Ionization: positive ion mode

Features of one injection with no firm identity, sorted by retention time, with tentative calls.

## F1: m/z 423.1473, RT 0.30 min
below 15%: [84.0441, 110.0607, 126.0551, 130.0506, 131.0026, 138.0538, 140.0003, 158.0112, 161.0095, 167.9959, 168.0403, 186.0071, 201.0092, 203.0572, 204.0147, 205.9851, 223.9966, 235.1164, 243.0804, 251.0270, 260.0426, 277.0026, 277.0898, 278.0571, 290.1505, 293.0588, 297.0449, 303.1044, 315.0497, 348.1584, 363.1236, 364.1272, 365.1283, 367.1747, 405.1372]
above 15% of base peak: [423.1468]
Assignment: Composition C15H28NaO12+; not identified further. This scan alone may not settle the call.

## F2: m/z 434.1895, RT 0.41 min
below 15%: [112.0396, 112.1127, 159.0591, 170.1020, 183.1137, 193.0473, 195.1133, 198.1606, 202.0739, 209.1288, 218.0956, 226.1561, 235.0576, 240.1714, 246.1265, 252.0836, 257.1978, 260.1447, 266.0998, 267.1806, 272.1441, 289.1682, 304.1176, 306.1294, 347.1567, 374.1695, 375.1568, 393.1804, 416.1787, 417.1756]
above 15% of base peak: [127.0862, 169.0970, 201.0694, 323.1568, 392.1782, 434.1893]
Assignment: Ion C17H32N5O4S2+, likely [M+H]+ of C17H31N5O4S2; structure open. Estimated probability 0.84.
Peak formulas, by exact mass: 112.0396 C5H6NO2+ | 112.1127 C7H14N+ | 127.0862 C6H11N2O+ | 159.0591 C6H11N2OS+ | 169.0970 C8H13N2O2+ | 183.1137 C9H15N2O2+ | 193.0473 C6H13N2OS2+ | 195.1133 C10H15N2O2+ | 198.1606 C10H20N3O+ | 209.1288 C11H17N2O2+ | 226.1561 C11H20N3O2+ | 240.1714 C12H22N3O2+ | 246.1265 C10H20N3O2S+ | 257.1978 C12H25N4O2+ | 266.0998 C9H20N3O2S2+ | 267.1806 C13H23N4O2+ | 272.1441 C12H22N3O2S+ | 323.1568 C12H27N4O2S2+ | 347.1567 C14H27N4O2S2+ (C3H5NO2 lost) | 374.1695 C15H28N5O2S2+ (C2H4O2 lost) | 392.1782 C15H30N5O3S2+ (C2H2O lost) | 416.1787 C17H30N5O3S2+ (H2O lost) | 434.1893 C17H32N5O4S2+ precursor

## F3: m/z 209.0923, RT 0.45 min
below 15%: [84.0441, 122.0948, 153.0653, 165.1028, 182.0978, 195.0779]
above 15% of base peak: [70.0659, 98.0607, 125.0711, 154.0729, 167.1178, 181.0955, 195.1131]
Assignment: Best ion formula, uncertain: C10H13N2O3+.

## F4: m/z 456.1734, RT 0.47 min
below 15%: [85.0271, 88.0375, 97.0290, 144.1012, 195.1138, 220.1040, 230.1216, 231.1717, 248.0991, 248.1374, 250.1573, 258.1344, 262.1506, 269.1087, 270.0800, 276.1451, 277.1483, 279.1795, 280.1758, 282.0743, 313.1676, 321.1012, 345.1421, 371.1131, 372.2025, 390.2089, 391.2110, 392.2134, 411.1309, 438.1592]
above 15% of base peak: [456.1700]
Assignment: Ion C17H31N5NaO4S2+, likely [M+Na]+ of C17H31N5O4S2; structure open. This ion alone may not settle the call. Estimated probability 0.77.
Peak formulas, by exact mass: 97.0290 C5H5O2+ | 144.1012 C7H14NO2+ | 220.1040 C6H14N5O4+ | 270.0800 C12H16NO4S+ | 279.1795 C12H24N4NaO2+ | 282.0743 C12H16N3OS2+ | 313.1676 C12H26N4NaO2S+ | 345.1421 C14H25N4O2S2+ | 438.1592 C17H29N5NaO3S2+ (H2O lost) | 456.1700 C17H31N5NaO4S2+ precursor

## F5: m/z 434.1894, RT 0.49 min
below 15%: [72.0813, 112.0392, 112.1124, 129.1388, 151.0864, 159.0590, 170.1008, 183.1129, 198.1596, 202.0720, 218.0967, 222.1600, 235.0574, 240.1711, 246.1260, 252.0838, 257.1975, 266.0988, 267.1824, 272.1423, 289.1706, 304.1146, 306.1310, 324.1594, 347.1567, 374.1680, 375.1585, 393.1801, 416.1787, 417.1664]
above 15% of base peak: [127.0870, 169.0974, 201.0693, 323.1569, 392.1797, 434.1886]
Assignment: Ion C17H32N5O4S2+, likely [M+H]+ of C17H31N5O4S2; structure open. Estimated probability 0.85.
Peak formulas, by exact mass: 72.0813 C4H10N+ | 112.0392 C5H6NO2+ | 112.1124 C7H14N+ | 127.0870 C6H11N2O+ | 129.1388 C7H17N2+ | 151.0864 C8H11N2O+ | 159.0590 C6H11N2OS+ | 169.0974 C8H13N2O2+ | 183.1129 C9H15N2O2+ | 198.1596 C10H20N3O+ | 222.1600 C12H20N3O+ | 240.1711 C12H22N3O2+ | 257.1975 C12H25N4O2+ | 266.0988 C9H20N3O2S2+ | 267.1824 C13H23N4O2+ | 272.1423 C12H22N3O2S+ | 289.1706 C12H25N4O2S+ | 304.1146 C12H22N3O2S2+ | 306.1310 C12H24N3O2S2+ | 323.1569 C12H27N4O2S2+ | 347.1567 C14H27N4O2S2+ (C3H5NO2 lost) | 374.1680 C15H28N5O2S2+ (C2H4O2 lost) | 392.1797 C15H30N5O3S2+ (C2H2O lost) | 416.1787 C17H30N5O3S2+ (H2O lost) | 434.1886 C17H32N5O4S2+ precursor

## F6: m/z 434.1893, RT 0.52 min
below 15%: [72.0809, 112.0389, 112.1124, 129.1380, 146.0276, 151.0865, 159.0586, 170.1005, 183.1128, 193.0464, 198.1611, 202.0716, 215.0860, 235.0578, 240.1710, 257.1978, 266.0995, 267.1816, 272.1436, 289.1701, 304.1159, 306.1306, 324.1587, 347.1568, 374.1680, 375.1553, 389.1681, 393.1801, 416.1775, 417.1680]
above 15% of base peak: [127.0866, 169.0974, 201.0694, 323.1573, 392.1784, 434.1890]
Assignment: Ion C17H32N5O4S2+, likely [M+H]+ of C17H31N5O4S2; structure open. Likely class: Carboxylic acids and derivatives. Estimated probability 0.85.
Peak formulas, by exact mass: 72.0809 C4H10N+ | 112.0389 C5H6NO2+ | 112.1124 C7H14N+ | 127.0866 C6H11N2O+ | 129.1380 C7H17N2+ | 146.0276 C5H8NO2S+ | 151.0865 C8H11N2O+ | 159.0586 C6H11N2OS+ | 169.0974 C8H13N2O2+ | 183.1128 C9H15N2O2+ | 193.0464 C6H13N2OS2+ | 198.1611 C10H20N3O+ | 240.1710 C12H22N3O2+ | 257.1978 C12H25N4O2+ | 266.0995 C9H20N3O2S2+ | 267.1816 C13H23N4O2+ | 272.1436 C12H22N3O2S+ | 289.1701 C12H25N4O2S+ | 304.1159 C12H22N3O2S2+ | 306.1306 C12H24N3O2S2+ | 323.1573 C12H27N4O2S2+ | 347.1568 C14H27N4O2S2+ (C3H5NO2 lost) | 374.1680 C15H28N5O2S2+ (C2H4O2 lost) | 389.1681 C16H29N4O3S2+ (CH3NO lost) | 392.1784 C15H30N5O3S2+ (C2H2O lost) | 416.1775 C17H30N5O3S2+ (H2O lost) | 434.1890 C17H32N5O4S2+ precursor

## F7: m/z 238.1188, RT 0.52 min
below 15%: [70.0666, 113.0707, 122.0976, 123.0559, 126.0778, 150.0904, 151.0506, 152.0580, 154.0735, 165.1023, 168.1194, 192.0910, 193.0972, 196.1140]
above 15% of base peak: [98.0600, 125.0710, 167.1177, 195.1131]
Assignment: Best ion formula, uncertain: C11H16N3O3+. Estimated probability 0.68.
Peak formulas, by exact mass: 98.0600 C5H8NO+ | 113.0707 C5H9N2O+ | 122.0976 C8H12N+ | 123.0559 C6H7N2O+ | 125.0710 C6H9N2O+ | 151.0506 C7H7N2O2+ (C4H9NO lost) | 154.0735 C7H10N2O2+• | 165.1023 C9H13N2O+ (C2H3NO2 lost) | 167.1177 C9H15N2O+ (C2HNO2 lost) | 193.0972 C10H13N2O2+ (CH3NO lost) | 195.1131 C10H15N2O2+ (HNCO lost)

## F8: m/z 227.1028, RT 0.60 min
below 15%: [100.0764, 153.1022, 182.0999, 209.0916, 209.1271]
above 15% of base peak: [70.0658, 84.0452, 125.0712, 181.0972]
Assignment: Tentatively Cyclo(Pro-Glu), O=C(O)CCC1NC(=O)C2CCCN2C1=O or a related isomer (C10H14N2O4, [M+H]+). Likely class: Carboxylic acids and derivatives. Estimated probability 0.53.
Chance of each structure for C10H14N2O4 [M+H]+: Cyclo(Pro-Glu), O=C(O)CCC1NC(=O)C2CCCN2C1=O 0.53 | CC(C(=O)O)N1CC(=O)N2CCCC2C1=O 0.04 | none of these 0.43
Peak formulas, by exact mass: 70.0658 C4H8N+ | 84.0452 C4H6NO+ | 100.0764 C5H10NO+ | 125.0712 C6H9N2O+ | 153.1022 C8H13N2O+ (C2H2O3 lost) | 181.0972 C9H13N2O2+ (CH2O2 lost) | 209.0916 C10H13N2O3+ (H2O lost)

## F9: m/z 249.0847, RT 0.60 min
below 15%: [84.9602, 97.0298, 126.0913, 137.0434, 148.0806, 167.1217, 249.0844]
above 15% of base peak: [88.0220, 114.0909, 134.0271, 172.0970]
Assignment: Composition C10H14N2NaO4+; not identified further. This ion alone may not settle the call. Some main peaks are unassigned, so the spectrum may be mixed.

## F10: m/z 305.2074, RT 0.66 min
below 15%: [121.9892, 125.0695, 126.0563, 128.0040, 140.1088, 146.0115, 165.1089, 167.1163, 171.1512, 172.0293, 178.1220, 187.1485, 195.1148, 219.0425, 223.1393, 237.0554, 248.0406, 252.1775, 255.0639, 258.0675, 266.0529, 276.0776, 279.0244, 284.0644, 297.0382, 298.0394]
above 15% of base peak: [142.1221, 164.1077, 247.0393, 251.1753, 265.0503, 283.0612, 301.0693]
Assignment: Neutral losses: 3 H2O to 251.1753. No confident formula. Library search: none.

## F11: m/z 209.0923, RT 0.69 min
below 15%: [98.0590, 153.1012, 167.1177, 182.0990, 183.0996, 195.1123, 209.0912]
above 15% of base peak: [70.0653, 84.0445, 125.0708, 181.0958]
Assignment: Ion C10H13N2O3+, likely [M+H-H2O]+ of C10H14N2O4; structure open. This scan alone may not settle the call. Estimated probability 0.78.
Chance of each structure: Cyclo(Pro-Glu), O=C(O)CCC1NC(=O)C2CCCN2C1=O as [M+H-H2O]+ 0.46 | 1,7-diazatricyclo[7.3.0.03,7]dodecane-2,6,8-trione, O=C1C2CCC(=O)N2C(=O)C2CCCN12 as [M+H]+ 0.05 | none of these 0.49
Peak formulas, by exact mass: 70.0653 C4H8N+ | 84.0445 C4H6NO+ | 125.0708 C6H9N2O+ (C4H4O2 lost) | 209.0912 C10H13N2O3+ precursor

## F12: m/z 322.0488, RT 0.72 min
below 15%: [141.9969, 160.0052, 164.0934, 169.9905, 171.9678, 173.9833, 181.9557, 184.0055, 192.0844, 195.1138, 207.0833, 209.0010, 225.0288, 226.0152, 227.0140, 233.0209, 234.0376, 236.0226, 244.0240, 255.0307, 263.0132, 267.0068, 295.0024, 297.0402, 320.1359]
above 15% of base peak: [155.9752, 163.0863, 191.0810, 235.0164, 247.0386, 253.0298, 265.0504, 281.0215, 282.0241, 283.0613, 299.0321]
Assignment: Formula candidates: C13H12N3O5S+ (score 0.12, explains 71%). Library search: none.

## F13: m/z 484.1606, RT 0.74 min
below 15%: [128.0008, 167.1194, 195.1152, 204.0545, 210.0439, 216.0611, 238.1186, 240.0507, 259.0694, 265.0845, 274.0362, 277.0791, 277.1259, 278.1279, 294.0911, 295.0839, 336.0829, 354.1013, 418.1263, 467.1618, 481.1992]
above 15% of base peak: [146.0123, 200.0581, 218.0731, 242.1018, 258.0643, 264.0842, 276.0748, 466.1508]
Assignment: Neutral losses: H2O to 466.1508. No confident formula. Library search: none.

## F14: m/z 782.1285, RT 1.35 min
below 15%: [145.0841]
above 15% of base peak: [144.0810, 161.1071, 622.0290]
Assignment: By mass alone: 161.1071 C10H13N2+, 144.0810 C10H10N+. No confident formula. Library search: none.

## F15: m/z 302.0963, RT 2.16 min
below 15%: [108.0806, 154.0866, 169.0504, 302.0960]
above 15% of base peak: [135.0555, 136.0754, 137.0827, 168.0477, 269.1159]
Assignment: Tentatively Cc1c[nH]c(CSc2nc3ccc(O)cc3[nH]2)c(C)c1=O (C15H15N3O2S, [M+H]+). Estimated probability 0.57.
Chance of each structure for C15H15N3O2S [M+H]+: Cc1c[nH]c(CSc2nc3ccc(O)cc3[nH]2)c(C)c1=O 0.57 | COc1ccnc(CSc2nc3c(O)cccc3[nH]2)c1C (in silico) 0.04 | none of these 0.39
Peak formulas, by exact mass: 108.0806 C7H10N+ | 135.0555 C7H7N2O+ | 136.0754 C8H10NO+ | 137.0827 C8H11NO+• | 154.0866 C8H12NO2+ | 168.0477 C8H10NOS+ | 269.1159 C15H15N3O2+• | 302.0960 C15H16N3O2S+ precursor

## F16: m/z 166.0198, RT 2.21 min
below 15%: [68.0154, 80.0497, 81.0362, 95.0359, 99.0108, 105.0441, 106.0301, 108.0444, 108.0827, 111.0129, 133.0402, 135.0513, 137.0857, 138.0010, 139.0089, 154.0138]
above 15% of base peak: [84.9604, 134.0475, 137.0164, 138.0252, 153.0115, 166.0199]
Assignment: Neutral losses: CO to 138.0252. No confident formula. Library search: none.
